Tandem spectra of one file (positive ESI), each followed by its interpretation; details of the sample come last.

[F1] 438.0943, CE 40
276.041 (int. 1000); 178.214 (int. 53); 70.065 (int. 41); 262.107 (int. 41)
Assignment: Losses from the precursor: C6H10O5 to 276.041. No confident formula. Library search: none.

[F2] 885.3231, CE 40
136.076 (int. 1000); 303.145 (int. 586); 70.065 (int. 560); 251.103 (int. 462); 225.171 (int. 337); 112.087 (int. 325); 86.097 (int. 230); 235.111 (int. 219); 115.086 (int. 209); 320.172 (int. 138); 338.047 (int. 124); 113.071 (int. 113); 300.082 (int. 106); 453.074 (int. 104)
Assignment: Tentative composition C35H53N10O13S2+.

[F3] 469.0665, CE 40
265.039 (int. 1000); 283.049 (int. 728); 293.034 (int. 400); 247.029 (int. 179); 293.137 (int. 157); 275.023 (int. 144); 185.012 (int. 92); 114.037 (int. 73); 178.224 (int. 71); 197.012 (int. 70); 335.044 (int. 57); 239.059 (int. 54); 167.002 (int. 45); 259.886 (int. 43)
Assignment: Losses from the precursor: C6H8O6 to 293.034. Candidate ion formulas, none certain: C17H17N4O10S+, score 0.29. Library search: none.

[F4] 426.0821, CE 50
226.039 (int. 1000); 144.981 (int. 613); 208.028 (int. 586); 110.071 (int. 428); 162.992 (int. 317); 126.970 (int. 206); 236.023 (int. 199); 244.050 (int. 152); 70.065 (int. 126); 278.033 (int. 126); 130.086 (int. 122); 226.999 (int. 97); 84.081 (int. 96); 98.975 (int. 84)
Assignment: Small ions: 130.086 C6H12NO2+, 110.071 C5H8N3+, 84.081 C5H10N+, 70.065 C4H8N+. Often a marker: 110.071 (histidine immonium); isomers are possible. No confident formula. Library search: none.

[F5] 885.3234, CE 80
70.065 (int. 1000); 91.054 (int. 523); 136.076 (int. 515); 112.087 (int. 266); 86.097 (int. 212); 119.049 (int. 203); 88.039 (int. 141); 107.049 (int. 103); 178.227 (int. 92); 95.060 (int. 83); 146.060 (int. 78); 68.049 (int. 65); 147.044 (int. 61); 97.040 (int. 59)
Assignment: Small ions: 136.076 C8H10NO+, 112.087 C5H10N3+, 107.049 C7H7O+, 95.060 C5H7N2+, 91.054 C7H7+, 88.039 C3H6NO2+, 86.097 C5H12N+, 70.065 C4H8N+. Often a marker: 136.076 (tyrosine immonium), 91.054 (benzyl or tropylium), 86.097 (leucine or isoleucine immonium); isomers are possible. No confident formula. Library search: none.

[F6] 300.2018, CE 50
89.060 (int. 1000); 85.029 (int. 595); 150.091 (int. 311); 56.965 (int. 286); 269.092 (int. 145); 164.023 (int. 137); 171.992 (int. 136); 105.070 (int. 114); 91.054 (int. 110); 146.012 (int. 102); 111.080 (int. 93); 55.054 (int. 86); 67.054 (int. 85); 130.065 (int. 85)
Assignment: Tentative composition C12H30NO7+. This scan alone may not settle the call.

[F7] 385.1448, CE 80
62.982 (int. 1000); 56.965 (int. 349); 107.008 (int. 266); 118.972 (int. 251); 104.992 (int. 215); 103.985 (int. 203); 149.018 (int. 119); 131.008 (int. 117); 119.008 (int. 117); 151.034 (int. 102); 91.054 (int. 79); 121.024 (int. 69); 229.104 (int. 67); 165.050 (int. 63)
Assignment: Small ions: 91.054 C7H7+. No confident formula. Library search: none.

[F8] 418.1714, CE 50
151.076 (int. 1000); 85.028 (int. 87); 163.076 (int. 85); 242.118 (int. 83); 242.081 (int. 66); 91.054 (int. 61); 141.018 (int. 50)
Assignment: Tentative composition C18H28NO10+.

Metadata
Study organism: Homo sapiens
Project: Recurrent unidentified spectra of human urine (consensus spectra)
